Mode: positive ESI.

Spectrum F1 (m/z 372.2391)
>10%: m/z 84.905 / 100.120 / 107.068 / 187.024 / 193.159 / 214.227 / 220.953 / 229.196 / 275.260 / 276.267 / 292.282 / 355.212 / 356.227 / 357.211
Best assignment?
The ion is C16H38NO6S+. This scan alone may not settle the call. RT 370 s.

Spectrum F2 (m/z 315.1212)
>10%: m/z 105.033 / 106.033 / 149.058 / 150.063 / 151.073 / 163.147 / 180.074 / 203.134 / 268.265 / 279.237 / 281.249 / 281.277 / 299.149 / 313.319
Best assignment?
Tentatively Diethylene glycol dibenzoate, O=C(OCCOCCOC(=O)c1ccccc1)c1ccccc1 or a related isomer (C18H18O5, [M+H]+). Much of the strong signal is not assigned to this ion. RT 332 s.

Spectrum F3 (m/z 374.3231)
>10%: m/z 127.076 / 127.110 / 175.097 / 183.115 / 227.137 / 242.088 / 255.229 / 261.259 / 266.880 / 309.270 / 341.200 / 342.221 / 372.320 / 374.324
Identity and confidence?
Best ion formula, uncertain: C21H44NO4+. This scan alone may not settle the call. Much of the strong signal is not assigned to this ion. RT 346 s.

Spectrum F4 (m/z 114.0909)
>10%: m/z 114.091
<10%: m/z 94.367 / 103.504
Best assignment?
Best ion formula, uncertain: C6H12NO+. This scan alone may not settle the call. RT 358 s.

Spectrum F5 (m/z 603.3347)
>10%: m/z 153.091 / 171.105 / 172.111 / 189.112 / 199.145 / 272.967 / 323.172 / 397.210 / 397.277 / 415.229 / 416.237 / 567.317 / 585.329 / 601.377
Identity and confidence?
Best ion formula, uncertain: C30H51O12+. This scan alone may not settle the call. RT 324 s.

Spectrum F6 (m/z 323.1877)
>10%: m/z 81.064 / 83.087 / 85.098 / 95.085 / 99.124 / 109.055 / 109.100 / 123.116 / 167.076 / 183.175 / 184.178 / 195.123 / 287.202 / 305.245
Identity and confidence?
The ion is C15H31O5S+. This scan alone may not settle the call. RT 340 s.

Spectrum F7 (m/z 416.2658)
>10%: m/z 89.059 [C4H9O2+] / 111.116 [C8H15+] / 151.095 [C6H15O4+] / 319.284 [C18H39O4+ (H3NO3S lost)] / 320.285 / 320.359 / 335.229 / 336.309
<10%: m/z 131.069 [C6H11O3+] / 133.084 [C6H13O3+] / 139.076 [C8H11O2+] / 262.143 / 321.289 / 338.327
Annotation?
Tentatively 2-[2-(2-dodecoxyethoxy)ethoxy]ethyl hydrogen sulfate, CCCCCCCCCCCCOCCOCCOCCOS(=O)(=O)O or a related isomer (C18H38O7S, [M+NH4]+). This scan alone may not settle the call. Confidence 0.58. RT 376 s.
Candidates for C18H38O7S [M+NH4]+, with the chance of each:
0.58 2-[2-(2-dodecoxyethoxy)ethoxy]ethyl hydrogen sulfate, CCCCCCCCCCCCOCCOCCOCCOS(=O)(=O)O
0.42 other

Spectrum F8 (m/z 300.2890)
>10%: m/z 252.268 [C17H34N+ (CH4O2 lost)] / 282.277 [C18H36NO+ (H2O lost)] / 283.281
<10%: m/z 115.076 [C6H11O2+] / 135.117 [C10H15+] / 139.151 / 155.111 / 174.177 / 188.019 / 211.209 / 223.146 / 263.248 / 264.268 [C18H34N+ (2 H2O lost)] / 300.287 [C18H38NO2+ precursor]
Annotation?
Ion C18H38NO2+, likely [M+H]+ of C18H37NO2; structure open. Confidence 0.90. RT 339 s.

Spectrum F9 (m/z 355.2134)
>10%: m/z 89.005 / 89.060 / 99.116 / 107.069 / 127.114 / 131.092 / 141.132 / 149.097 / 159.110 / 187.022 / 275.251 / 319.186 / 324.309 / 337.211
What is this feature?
Best ion formula, uncertain: C16H35O6S+. This scan alone may not settle the call. RT 373 s.

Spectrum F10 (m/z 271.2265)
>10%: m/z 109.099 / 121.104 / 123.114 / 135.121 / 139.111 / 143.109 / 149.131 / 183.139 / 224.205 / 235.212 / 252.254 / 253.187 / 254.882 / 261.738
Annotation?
Best ion formula, uncertain: C16H31O3+. This scan alone may not settle the call. Much of the strong signal is not assigned to this ion. RT 363 s.

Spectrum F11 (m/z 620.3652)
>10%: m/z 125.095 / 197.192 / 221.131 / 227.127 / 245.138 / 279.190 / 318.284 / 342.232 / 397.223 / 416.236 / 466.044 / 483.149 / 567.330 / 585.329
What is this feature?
The ion is C30H54NO12+. This scan alone may not settle the call. RT 325 s.

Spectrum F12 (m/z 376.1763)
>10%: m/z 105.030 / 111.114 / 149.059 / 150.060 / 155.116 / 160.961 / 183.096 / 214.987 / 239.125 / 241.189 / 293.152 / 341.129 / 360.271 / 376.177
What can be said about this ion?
Best ion formula, uncertain: C20H26NO6+. Much of the strong signal is not assigned to this ion. RT 338 s.

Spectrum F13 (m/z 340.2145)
>10%: m/z 109.098 / 158.047 / 183.174 [C12H23O+] / 184.178 / 201.186 [C12H25O2+] / 251.253 / 323.187 [C15H31O5S+ (NH3 lost)] / 338.116 / 340.212 [C15H34NO5S+ precursor]
<10%: m/z 81.057 / 85.100 [C6H13+] / 95.085 [C7H11+] / 200.200 [C12H26NO+] / 209.079
Best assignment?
Best ion formula, uncertain: C15H34NO5S+. Confidence 0.57. RT 339 s.
Candidates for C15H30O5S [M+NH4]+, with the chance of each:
0.38 2-dodecanoyloxypropane-1-sulfonic acid, CCCCCCCCCCCC(=O)OC(C)CS(=O)(=O)O
0.04 1-dodecanoyloxypropane-2-sulfonic acid, CCCCCCCCCCCC(=O)OCC(C)S(=O)(=O)O
0.58 other

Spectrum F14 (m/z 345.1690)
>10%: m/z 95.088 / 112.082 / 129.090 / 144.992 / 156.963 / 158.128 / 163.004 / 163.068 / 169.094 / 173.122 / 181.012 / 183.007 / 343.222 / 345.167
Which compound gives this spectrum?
Best ion formula, uncertain: C15H30NaO5S+. This ion alone may not settle the call. Much of the strong signal is not assigned to this ion. RT 338 s.

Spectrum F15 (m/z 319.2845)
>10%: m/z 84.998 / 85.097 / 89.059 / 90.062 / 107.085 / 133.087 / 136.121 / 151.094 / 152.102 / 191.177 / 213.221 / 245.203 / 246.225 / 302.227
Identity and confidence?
Ion C18H39O4+, likely [M+H]+ of C18H38O4; structure open. Much of the strong signal is not assigned to this ion. RT 376 s.

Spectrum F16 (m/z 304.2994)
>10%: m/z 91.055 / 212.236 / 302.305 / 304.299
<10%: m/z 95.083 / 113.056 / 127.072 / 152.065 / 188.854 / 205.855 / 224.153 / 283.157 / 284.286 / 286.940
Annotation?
Best ion formula, uncertain: C21H38N+. RT 350 s.

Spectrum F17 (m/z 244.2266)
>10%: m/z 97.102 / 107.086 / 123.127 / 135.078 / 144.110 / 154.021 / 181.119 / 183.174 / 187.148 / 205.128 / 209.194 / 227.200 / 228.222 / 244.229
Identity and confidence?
Best ion formula, uncertain: C14H30NO2+. Much of the strong signal is not assigned to this ion. RT 330 s.

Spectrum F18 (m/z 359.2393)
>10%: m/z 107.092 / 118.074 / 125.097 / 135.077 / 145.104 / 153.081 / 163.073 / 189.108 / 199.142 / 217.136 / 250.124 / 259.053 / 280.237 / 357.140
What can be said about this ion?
By mass alone: 125.097 C8H13O+. RT 356 s.

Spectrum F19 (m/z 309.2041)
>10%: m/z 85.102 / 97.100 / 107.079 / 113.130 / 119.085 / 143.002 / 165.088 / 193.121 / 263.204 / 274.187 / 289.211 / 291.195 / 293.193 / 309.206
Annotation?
Best ion formula, uncertain: C18H29O4+. This scan alone may not settle the call. Much of the strong signal is not assigned to this ion. RT 359 s.

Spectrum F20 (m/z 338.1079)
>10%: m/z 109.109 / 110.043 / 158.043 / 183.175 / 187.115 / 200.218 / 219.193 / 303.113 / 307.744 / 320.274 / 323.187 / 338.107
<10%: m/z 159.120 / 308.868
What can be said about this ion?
Neutral losses: C6H12O6 to 158.043. RT 338 s.

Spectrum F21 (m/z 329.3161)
>10%: m/z 268.262 [C17H34NO+ (C2H7NO lost)] / 269.265 / 329.318 [C19H41N2O2+ precursor]
<10%: m/z 113.099 / 125.096 [C8H13O+] / 132.061 / 149.063 / 203.177 [C10H23N2O2+] / 247.088 / 270.268 / 277.219 / 294.287 / 295.228 / 313.254
Identity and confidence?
Best ion formula, uncertain: C19H41N2O2+. Confidence 0.81. RT 329 s.
Candidates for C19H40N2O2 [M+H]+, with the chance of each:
0.11 N,N-dimethyl-3-(tetradecanoylamino)propan-1-amine oxide, CCCCCCCCCCCCCC(=O)NCCC[N+](C)(C)[O-]
0.89 other

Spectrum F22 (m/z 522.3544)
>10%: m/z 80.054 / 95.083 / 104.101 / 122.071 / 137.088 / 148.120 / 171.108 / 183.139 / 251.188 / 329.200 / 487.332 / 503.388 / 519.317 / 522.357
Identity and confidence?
Best ion formula, uncertain: C26H53NO7P+. This scan alone may not settle the call. Much of the strong signal is not assigned to this ion. RT 375 s.

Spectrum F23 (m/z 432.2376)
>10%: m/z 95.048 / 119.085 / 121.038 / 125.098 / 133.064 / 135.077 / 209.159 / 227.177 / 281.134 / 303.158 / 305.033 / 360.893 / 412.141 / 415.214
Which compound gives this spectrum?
The ion is C24H34NO6+. This scan alone may not settle the call. Much of the strong signal is not assigned to this ion. RT 326 s.

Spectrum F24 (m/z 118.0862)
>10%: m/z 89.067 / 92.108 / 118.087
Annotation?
Best ion formula, uncertain: C5H12NO2+. This scan alone may not settle the call. RT 366 s.

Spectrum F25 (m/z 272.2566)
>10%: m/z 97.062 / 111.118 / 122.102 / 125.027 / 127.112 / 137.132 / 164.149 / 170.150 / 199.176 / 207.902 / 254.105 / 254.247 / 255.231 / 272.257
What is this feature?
Best ion formula, uncertain: C16H34NO2+. RT 374 s.

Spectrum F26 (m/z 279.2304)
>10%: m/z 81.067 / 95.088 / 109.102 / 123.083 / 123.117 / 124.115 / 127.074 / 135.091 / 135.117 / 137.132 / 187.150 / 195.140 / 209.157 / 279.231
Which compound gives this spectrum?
By mass alone: 135.117 C10H15+, 123.117 C9H15+, 109.102 C8H13+. RT 365 s.

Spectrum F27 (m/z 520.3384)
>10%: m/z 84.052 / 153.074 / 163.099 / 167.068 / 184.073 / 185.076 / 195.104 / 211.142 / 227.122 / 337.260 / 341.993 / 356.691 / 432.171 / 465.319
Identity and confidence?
Best ion formula, uncertain: C26H51NO7P+. This scan alone may not settle the call. Much of the strong signal is not assigned to this ion. RT 348 s.

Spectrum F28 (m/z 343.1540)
>10%: m/z 105.033 [C7H5O+] / 163.075 [C10H11O2+] / 164.076
<10%: m/z 91.057 / 97.098 / 106.034 / 106.070 / 163.103 / 165.086 / 227.041 / 300.144 / 327.216 / 328.213 / 335.033
Which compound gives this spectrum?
[M+H]+ of C20H22O5; best candidate, uncertain: Di(propylene glycol) dibenzoate, CC(COCC(C)OC(=O)c1ccccc1)OC(=O)c1ccccc1. This scan alone may not settle the call. Confidence 0.56. RT 367 s.
Candidates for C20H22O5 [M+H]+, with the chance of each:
0.56 Di(propylene glycol) dibenzoate, CC(COCC(C)OC(=O)c1ccccc1)OC(=O)c1ccccc1
0.07 2-(2-benzoyloxypropoxy)propyl benzoate, CC(COC(=O)c1ccccc1)OCC(C)OC(=O)c1ccccc1
0.05 3-(3-benzoyloxypropoxy)propyl benzoate, O=C(OCCCOCCCOC(=O)c1ccccc1)c1ccccc1
0.32 other

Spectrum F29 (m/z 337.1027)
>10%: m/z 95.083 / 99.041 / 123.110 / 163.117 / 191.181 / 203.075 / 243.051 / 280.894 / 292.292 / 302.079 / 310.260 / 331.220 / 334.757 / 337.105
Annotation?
Best ion formula, uncertain: C18H18NaO5+. This ion alone may not settle the call. Much of the strong signal is not assigned to this ion. RT 351 s.

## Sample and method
Source: Homo sapiens
Mass spectrometer: maXis
Study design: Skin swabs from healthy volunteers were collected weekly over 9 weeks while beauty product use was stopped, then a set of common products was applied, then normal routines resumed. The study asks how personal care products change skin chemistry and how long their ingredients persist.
Clinical group: healthy
Time: week 9
Material: skin swab, Face
Method: C18 positive ESI, maXis Q-TOF
Treatment: personal products resumed
Dataset: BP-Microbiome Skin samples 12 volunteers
